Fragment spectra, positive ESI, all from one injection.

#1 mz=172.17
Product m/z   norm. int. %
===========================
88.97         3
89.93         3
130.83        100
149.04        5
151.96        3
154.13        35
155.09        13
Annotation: Ion formula probably C10H22NO+. The spectrum may be mixed. RT 25.3 min. Energy setting: 35.

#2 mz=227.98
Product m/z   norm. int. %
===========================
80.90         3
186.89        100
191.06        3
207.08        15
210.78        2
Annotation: Reads as inorganic or metal-containing ion. RT 27.2 min. Energy setting: 35.

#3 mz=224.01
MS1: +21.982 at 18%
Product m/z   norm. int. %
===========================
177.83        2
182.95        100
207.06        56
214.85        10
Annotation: Reads as inorganic or metal-containing ion. RT 26.8 min. Energy setting: 35.

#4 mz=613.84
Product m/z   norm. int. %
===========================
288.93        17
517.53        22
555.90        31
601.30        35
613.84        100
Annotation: Reads as inorganic or metal-containing ion. The spectrum may be mixed. RT 30.6 min. Energy setting: 35.

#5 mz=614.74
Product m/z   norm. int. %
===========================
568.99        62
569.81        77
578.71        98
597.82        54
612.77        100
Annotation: Reads as inorganic or metal-containing ion. RT 31.0 min. Energy setting: 35.

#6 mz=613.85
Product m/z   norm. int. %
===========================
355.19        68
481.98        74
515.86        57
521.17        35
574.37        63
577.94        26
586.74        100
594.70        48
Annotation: Reads as inorganic or metal-containing ion. The spectrum may be mixed. RT 29.3 min. Energy setting: 35.

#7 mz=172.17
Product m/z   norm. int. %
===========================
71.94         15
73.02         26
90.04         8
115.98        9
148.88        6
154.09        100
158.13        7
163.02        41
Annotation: Ion formula probably C10H22NO+. RT 27.0 min. Energy setting: 35.

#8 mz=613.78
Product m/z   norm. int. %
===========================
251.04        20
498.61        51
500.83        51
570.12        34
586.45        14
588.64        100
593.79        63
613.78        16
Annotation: Reads as inorganic or metal-containing ion. The spectrum may be mixed. RT 33.5 min. Energy setting: 35.

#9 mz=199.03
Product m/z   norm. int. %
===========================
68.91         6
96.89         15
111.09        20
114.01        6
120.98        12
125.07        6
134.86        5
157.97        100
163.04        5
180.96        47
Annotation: Reads as inorganic or metal-containing ion. RT 32.4 min. Energy setting: 35.

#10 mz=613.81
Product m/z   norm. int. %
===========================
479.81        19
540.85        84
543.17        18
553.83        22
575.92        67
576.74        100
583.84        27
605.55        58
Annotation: Reads as inorganic or metal-containing ion. The spectrum may be mixed. RT 22.8 min. Energy setting: 35.

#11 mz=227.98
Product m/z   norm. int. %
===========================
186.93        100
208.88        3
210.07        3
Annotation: Reads as inorganic or metal-containing ion. The spectrum may be mixed. RT 23.4 min. Energy setting: 35.

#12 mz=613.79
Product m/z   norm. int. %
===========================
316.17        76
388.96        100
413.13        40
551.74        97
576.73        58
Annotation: Reads as inorganic or metal-containing ion. The spectrum may be mixed. RT 31.2 min. Energy setting: 35.

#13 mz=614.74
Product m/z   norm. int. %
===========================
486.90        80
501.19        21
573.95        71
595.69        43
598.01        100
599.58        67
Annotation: Reads as inorganic or metal-containing ion. RT 27.2 min. Energy setting: 35.

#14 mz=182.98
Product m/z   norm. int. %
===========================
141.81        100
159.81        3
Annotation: Reads as inorganic or metal-containing ion. RT 25.8 min. Energy setting: 35.

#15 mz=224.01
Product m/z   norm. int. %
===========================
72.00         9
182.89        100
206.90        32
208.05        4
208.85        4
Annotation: Reads as inorganic or metal-containing ion. RT 31.9 min. Energy setting: 35.

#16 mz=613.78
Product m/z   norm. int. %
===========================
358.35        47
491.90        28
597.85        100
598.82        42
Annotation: Reads as inorganic or metal-containing ion. The spectrum may be mixed. RT 31.6 min. Energy setting: 35.

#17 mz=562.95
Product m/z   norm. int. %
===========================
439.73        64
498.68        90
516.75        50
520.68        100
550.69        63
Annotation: Reads as inorganic or metal-containing ion. RT 32.4 min. Energy setting: 35.

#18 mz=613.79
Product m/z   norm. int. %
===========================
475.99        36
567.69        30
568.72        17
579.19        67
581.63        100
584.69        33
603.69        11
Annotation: Reads as inorganic or metal-containing ion. RT 19.8 min. Energy setting: 35.

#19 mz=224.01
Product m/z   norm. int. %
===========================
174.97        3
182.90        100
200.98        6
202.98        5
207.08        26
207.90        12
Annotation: Reads as inorganic or metal-containing ion. RT 19.4 min. Energy setting: 35.

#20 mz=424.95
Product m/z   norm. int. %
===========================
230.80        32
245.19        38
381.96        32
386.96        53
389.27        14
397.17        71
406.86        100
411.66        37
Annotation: Reads as inorganic or metal-containing ion. The spectrum may be mixed. RT 32.5 min. Energy setting: 35.

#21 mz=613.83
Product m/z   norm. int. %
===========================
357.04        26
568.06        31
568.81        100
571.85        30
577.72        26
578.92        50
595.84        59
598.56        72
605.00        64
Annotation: Reads as inorganic or metal-containing ion. RT 32.2 min. Energy setting: 35.

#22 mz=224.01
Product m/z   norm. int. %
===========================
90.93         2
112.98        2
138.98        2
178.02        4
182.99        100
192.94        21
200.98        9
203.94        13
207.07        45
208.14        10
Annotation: Reads as inorganic or metal-containing ion. RT 25.0 min. Energy setting: 35.

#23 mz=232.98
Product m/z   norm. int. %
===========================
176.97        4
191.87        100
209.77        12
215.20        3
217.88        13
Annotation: Reads as inorganic or metal-containing ion. RT 21.3 min. Energy setting: 35.

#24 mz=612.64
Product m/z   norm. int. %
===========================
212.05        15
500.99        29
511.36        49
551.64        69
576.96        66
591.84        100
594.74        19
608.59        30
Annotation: Reads as inorganic or metal-containing ion. RT 31.1 min. Energy setting: 35.

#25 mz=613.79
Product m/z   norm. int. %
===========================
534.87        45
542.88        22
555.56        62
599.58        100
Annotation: Reads as inorganic or metal-containing ion. The spectrum may be mixed. RT 32.7 min. Energy setting: 35.

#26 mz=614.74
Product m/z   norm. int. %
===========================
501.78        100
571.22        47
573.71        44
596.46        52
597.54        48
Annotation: Reads as inorganic or metal-containing ion. RT 32.2 min. Energy setting: 35.

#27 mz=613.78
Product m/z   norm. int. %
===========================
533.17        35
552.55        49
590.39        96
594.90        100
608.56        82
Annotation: Reads as inorganic or metal-containing ion. The spectrum may be mixed. RT 17.5 min. Energy setting: 35.

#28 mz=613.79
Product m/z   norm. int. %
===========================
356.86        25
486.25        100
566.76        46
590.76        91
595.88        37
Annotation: Reads as inorganic or metal-containing ion. The spectrum may be mixed. RT 31.8 min. Energy setting: 35.

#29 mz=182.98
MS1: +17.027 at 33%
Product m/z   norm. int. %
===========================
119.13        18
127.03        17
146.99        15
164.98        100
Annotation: Reads as inorganic or metal-containing ion. RT 29.3 min. Energy setting: 35.

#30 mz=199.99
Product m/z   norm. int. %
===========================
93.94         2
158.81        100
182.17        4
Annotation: Reads as inorganic or metal-containing ion. The spectrum may be mixed. RT 31.9 min. Energy setting: 35.

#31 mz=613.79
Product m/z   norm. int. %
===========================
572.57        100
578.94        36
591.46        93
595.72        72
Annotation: Reads as inorganic or metal-containing ion. RT 22.8 min. Energy setting: 35.

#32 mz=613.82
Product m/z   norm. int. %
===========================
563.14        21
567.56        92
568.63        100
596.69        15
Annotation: Reads as inorganic or metal-containing ion. The spectrum may be mixed. RT 18.6 min. Energy setting: 35.

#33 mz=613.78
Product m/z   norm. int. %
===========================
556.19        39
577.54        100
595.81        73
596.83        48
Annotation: Reads as inorganic or metal-containing ion. The spectrum may be mixed. RT 30.2 min. Energy setting: 35.

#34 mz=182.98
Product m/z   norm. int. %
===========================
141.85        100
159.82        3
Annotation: Reads as inorganic or metal-containing ion. RT 31.0 min. Energy setting: 35.

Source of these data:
Acquired on: LTQ-FT (Thermo Fisher Scientific)
Run details: blank or medium control
Study: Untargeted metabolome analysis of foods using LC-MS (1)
